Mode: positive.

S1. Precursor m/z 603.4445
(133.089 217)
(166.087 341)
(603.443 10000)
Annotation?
Best ion formula, uncertain: C31H64NaO9+. A better scan would help confirm this. Retention time: 10.0 min.

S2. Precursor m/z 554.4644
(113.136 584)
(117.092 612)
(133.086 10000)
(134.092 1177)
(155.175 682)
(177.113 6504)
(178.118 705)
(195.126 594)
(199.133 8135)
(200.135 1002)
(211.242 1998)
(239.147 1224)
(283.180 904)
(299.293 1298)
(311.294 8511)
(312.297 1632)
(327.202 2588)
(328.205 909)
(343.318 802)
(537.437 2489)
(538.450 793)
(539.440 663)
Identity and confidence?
Likely formula C29H60O8 ([M+NH4]+, ion C29H64NO8+). Likely class: Organooxygen compounds. A better scan would help confirm this. (p = 0.90). Retention time: 10.1 min.
Structure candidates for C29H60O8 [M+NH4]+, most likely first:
- CCCCCCCCCCCCCCCOCCOCCOCCOCCOCCOCCOCCO: 44%
- none of these: 56%
Fragment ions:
- 117.092 = C6H13O2+
- 199.133 = C11H19O3+
- 211.242 = C15H31+
- 239.147 = C10H23O6+
- 299.293 = C19H39O2+
- 327.202 = C14H31O8+
- 537.437 = C29H61O8+ (loss of NH3)

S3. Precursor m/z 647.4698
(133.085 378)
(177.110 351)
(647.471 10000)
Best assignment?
Likely formula C33H68O10 ([M+Na]+, ion C33H68NaO10+). A better scan would help confirm this. (p = 0.72). Retention time: 10.0 min.
Structure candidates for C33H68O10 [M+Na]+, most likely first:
- CCCCCCCCCCCCCCCOCCOCCOCCOCCOCCOCCOCCOCCOCCO: 17%
- CCCCCCCCCCCCOCC(C)OCC(C)OCC(C)OCCOCCOCCOCCOCCOCCO: 7%
- CCCCCCCCCCCCCOCCOCCOCCOCCOCCOCCOCCOCCOCCOCC: 6%
- none of these: 70%
Fragment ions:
- 133.085 = C6H13O3+
- 177.110 = C8H17O4+
- 647.471 = precursor

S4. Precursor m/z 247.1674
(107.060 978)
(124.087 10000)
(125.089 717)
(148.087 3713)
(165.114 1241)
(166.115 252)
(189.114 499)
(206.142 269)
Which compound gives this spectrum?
Best ion formula, uncertain: C12H19N6+. (p = 0.74). Retention time: 14.3 min.
Fragment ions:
- 107.060 = C6H7N2+
- 124.087 = C6H10N3+
- 148.087 = C8H10N3+ (loss of C4H9N3)
- 165.114 = C8H13N4+ (loss of C4H6N2)
- 189.114 = C10H13N4+ (loss of C2H6N2)

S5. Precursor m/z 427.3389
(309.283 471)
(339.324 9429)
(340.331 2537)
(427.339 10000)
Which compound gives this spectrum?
[M+Na]+ of C23H48O5; a weak lead is 2-[2-[2-(2-pentadecoxyethoxy)ethoxy]ethoxy]ethanol, CCCCCCCCCCCCCCCOCCOCCOCCOCCO or something close to it. Likely class: Organooxygen compounds. Another ion of the same compound would help confirm this. (p = 0.61). Retention time: 10.0 min.
Fragment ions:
- 339.324 = C22H43O2+ (loss of CH5NaO3)
- 427.339 = precursor

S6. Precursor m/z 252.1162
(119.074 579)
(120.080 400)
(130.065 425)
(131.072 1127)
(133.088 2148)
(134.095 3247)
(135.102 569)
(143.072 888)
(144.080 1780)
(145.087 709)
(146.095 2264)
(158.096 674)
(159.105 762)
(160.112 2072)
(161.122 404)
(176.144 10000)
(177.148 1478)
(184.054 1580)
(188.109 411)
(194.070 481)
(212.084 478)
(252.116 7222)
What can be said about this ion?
Mass differences fit C5H8 to 184.054. Low-mass fragments fit 160.112 C11H14N+. Tentative formulas, best first: C12H18N3OS+, score 0.34. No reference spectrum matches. Retention time: 14.2 min.

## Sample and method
Species named by the depositors: Homo sapiens
MS platform: maXis
Material: child mattress dust
Health: no asthma
Dataset: Mattress Dust
